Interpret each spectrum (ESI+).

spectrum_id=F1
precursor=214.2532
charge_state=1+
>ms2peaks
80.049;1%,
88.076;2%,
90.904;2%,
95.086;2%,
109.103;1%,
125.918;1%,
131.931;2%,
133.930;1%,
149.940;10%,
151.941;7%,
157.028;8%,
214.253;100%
Composition C14H32N+; not identified further. A better scan would help confirm this. It comes off at 306 s.

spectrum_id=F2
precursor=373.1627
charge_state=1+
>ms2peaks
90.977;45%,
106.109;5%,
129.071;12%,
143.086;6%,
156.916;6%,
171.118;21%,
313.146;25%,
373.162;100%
Likely formula C19H26O6 ([M+Na]+, ion C19H26NaO6+). It comes off at 297 s.

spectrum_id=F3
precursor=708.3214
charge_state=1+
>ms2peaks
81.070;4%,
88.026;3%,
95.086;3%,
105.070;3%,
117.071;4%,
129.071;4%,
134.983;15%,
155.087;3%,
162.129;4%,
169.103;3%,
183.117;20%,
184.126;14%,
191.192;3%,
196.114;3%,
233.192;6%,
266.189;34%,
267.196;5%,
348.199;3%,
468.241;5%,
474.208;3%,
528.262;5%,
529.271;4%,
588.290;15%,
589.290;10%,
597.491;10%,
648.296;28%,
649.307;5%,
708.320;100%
No formula scored well. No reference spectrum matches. It comes off at 297 s.

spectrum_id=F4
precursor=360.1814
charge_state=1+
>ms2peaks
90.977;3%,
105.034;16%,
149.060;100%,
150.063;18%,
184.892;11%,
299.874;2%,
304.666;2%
Tentative composition C20H26NO5+. Estimated probability 0.53. It comes off at 300 s.
Peaks:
- 105.034: C7H5O+
- 149.060: C9H9O2+

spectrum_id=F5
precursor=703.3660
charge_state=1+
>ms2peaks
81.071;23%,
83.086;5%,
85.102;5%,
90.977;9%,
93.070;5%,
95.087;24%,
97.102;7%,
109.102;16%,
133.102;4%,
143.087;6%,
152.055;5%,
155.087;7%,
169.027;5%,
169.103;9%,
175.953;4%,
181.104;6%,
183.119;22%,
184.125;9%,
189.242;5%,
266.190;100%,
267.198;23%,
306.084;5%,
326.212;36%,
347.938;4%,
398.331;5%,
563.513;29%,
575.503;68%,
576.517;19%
No formula scored well. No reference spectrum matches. It comes off at 298 s.

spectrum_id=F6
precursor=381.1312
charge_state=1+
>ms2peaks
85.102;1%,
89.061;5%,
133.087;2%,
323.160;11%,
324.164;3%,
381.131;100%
Tentative composition C20H22NaO6+. A better scan would help confirm this. It comes off at 301 s.

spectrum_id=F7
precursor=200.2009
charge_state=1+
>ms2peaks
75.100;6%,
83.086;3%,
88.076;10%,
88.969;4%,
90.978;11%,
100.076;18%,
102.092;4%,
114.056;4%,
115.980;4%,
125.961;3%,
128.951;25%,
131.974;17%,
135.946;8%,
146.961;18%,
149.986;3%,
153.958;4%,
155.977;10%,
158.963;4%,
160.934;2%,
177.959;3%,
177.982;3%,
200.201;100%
Likely formula C12H25NO ([M+H]+, ion C12H26NO+). It comes off at 305 s.

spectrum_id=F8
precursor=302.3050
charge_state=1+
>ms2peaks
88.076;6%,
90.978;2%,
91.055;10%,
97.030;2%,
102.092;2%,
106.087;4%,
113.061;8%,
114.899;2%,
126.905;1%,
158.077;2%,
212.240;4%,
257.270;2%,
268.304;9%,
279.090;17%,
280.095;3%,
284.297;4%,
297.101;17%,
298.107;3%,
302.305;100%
Tentative composition C18H40NO2+. It comes off at 301 s.

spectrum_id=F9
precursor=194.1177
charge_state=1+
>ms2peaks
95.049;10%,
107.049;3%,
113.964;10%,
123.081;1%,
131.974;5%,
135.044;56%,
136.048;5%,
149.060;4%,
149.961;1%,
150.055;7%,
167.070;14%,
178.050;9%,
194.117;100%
Likely formula C11H15NO2 ([M+H]+, ion C11H16NO2+). Estimated probability 0.74. It comes off at 300 s.
Peaks:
- 95.049: C6H7O+ (loss of C5H9NO)
- 107.049: C7H7O+ (loss of C4H9NO)
- 135.044: C8H7O2+ (loss of C3H9N)
- 149.060: C9H9O2+ (loss of C2H7N)
- 150.055: C8H8NO2+ (loss of C3H8)
- 194.117: C11H16NO2+ (precursor)

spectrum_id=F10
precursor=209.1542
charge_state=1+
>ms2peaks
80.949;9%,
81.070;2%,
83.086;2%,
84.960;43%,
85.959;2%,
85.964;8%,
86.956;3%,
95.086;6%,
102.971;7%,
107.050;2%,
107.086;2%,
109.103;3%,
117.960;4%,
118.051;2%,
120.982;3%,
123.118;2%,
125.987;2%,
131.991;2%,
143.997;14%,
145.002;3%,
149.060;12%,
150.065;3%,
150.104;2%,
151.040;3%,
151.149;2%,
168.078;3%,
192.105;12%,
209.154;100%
Tentative composition C13H21O2+. The call may need more than this one scan. It comes off at 295 s.

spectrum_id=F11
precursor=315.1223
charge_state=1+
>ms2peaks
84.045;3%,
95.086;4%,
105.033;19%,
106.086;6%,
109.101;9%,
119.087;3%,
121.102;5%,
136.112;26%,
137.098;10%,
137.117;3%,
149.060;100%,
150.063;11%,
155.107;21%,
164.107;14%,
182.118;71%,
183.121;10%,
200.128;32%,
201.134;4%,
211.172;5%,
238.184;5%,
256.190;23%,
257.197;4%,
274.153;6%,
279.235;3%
[M+H]+ of C18H18O5, probably Diethylene glycol dibenzoate, O=C(OCCOCCOC(=O)c1ccccc1)c1ccccc1. Some main peaks are unassigned, so the spectrum may be mixed. It comes off at 300 s.

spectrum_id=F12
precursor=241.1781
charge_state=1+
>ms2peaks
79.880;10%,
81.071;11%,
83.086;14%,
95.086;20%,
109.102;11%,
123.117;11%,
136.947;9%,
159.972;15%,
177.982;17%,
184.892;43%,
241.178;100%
Tentative composition C12H26NaO3+. This ion alone may not settle the call. It comes off at 298 s.

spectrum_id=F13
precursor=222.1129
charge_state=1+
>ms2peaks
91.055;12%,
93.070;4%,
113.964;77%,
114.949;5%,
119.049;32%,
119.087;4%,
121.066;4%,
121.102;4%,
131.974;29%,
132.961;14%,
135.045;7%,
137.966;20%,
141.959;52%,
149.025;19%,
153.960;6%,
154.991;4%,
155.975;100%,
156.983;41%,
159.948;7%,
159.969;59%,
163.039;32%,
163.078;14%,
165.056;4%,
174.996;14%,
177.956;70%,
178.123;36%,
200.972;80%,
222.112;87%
Tentative composition C12H16NO3+. The call may need more than this one scan. Some main peaks are unassigned, so the spectrum may be mixed. It comes off at 296 s.

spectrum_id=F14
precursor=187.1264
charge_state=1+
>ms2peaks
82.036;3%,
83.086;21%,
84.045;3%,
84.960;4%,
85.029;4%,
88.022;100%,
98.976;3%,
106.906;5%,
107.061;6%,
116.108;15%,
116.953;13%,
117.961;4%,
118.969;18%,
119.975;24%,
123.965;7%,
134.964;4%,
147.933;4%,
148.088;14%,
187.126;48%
Tentative composition C9H19N2S+. Estimated probability 0.51. It comes off at 299 s.
Candidates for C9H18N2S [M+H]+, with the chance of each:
- 3-cyclohexyl-1,1-dimethylthiourea, CN(C)C(=S)NC1CCCCC1 (34%)
- other (66%)
Peaks:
- 83.086: C6H11+ (loss of C3H8N2S)
- 88.022: C3H6NS+ (loss of C6H13N)
- 187.126: C9H19N2S+ (precursor)

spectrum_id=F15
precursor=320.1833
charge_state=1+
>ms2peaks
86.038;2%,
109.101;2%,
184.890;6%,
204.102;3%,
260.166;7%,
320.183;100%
Tentative composition C16H27NNaO4+. It comes off at 302 s.

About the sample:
Species: Zea mays with Bacillus subtilis
Mass spectrometer: Q-Exactive
Preparation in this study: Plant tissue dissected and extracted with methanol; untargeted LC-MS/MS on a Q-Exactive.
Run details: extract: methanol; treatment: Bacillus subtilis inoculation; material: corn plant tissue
Data set: Corn-Bacillus Interaction V
Repository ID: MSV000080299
